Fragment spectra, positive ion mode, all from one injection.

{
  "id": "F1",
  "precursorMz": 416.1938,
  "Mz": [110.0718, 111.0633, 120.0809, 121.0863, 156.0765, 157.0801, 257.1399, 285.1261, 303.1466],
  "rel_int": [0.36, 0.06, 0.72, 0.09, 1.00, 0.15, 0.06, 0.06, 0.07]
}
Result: By mass alone: 156.0765 C6H10N3O2+, 120.0809 C8H10N+, 110.0718 C5H8N3+. Commonly read as 120.0809 (phenylalanine immonium), 110.0718 (histidine immonium), though other structures fit. RT 2.0 min.

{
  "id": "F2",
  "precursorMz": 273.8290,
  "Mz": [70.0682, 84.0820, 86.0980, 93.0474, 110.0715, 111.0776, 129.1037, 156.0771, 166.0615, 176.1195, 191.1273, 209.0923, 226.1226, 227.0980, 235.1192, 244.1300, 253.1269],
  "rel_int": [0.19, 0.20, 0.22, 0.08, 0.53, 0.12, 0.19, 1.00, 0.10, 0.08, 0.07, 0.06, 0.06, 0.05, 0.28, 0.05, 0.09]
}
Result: Not annotated. RT 3.0 min.

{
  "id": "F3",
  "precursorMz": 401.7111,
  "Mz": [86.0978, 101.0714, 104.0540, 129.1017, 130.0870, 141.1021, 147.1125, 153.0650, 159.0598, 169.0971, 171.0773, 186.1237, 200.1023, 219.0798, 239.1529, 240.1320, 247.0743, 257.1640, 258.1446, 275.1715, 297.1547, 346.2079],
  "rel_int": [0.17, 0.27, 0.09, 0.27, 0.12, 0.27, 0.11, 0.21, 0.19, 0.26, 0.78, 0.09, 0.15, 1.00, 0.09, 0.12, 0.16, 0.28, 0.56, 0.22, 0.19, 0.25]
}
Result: By mass alone: 147.1125 C6H15N2O2+, 130.0870 C6H12NO2+, 101.0714 C4H9N2O+. RT 3.0 min.

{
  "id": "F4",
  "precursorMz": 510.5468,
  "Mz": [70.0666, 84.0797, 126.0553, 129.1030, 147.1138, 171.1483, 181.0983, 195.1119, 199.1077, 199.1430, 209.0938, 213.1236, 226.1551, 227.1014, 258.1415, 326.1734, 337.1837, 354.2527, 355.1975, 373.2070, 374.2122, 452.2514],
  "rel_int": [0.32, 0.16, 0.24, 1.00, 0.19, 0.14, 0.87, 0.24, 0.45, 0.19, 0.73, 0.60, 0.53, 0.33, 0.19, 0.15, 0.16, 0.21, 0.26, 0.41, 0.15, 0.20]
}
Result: By mass alone: 129.1030 C6H13N2O+, 126.0553 C6H8NO2+. RT 3.3 min.

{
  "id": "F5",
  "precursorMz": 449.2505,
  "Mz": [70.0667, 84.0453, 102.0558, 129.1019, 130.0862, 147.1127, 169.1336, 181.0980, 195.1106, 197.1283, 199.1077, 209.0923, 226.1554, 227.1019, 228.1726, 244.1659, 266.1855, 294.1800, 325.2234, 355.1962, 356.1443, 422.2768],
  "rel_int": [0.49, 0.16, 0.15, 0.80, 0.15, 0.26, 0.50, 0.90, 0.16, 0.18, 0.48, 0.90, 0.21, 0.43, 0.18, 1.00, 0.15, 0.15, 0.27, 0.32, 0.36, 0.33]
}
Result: By mass alone: 147.1127 C6H15N2O2+, 102.0558 C4H8NO2+, 84.0453 C4H6NO+. Commonly read as 84.0453 (glutamate or glutamine fragment), though other structures fit. RT 3.4 min.

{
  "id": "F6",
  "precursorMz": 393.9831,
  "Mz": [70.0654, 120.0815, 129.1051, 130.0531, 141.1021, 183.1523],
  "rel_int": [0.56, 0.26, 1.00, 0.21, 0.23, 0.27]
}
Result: By mass alone: 120.0815 C8H10N+, 70.0654 C4H8N+. Commonly read as 120.0815 (phenylalanine immonium), 70.0654 (proline immonium), though other structures fit. RT 3.4 min.

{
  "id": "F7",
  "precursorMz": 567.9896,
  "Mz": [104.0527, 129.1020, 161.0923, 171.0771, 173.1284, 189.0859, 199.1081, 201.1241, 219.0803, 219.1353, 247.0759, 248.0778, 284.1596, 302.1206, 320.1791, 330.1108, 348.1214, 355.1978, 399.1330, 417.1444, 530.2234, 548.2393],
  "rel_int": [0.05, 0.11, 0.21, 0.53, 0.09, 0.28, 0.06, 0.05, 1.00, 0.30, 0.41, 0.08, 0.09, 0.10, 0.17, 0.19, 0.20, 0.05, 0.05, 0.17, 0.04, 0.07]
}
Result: By mass alone: 171.0771 C7H11N2O3+, 161.0923 C6H13N2O3+. RT 3.4 min.

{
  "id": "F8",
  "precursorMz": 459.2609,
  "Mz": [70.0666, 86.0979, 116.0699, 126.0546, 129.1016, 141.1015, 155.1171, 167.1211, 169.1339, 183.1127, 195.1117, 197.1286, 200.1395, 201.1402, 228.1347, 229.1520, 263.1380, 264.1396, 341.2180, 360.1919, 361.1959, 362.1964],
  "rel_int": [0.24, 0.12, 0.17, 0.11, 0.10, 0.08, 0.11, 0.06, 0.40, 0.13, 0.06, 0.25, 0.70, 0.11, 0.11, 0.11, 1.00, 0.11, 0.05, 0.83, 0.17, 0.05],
  "assignment": ["", "", "", "C6H8NO2+", "C6H13N2O+", "", "", "", "C9H17N2O+", "C9H15N2O2+", "", "C10H17N2O2+", "C9H18N3O2+", "", "C10H18N3O3+", "", "", "", "C16H29N4O4+", "C19H26N3O4+ loss of C5H9NO", "", ""]
}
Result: Ion C24H35N4O5+, likely [M+H]+ of C24H34N4O5; structure open. Class: Polypeptides. Estimated probability 0.92. RT 3.8 min.
Ranked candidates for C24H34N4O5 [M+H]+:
  CC(C)C(N)C(=O)N1CCCC1C(=O)N1CCCC1C(=O)NC(Cc1ccccc1)C(=O)O (in silico): 0.19
  something else: 0.81

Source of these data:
Source given for the study: food metagenome
Mass spectrometer: maXis
Study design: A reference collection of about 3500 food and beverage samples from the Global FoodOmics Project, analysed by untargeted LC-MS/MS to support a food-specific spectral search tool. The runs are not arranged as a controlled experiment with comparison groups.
Material: food and beverage
Method: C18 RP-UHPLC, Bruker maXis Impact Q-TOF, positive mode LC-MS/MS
Extract: ethanol
Dataset: Global Foodomics dataset 3500
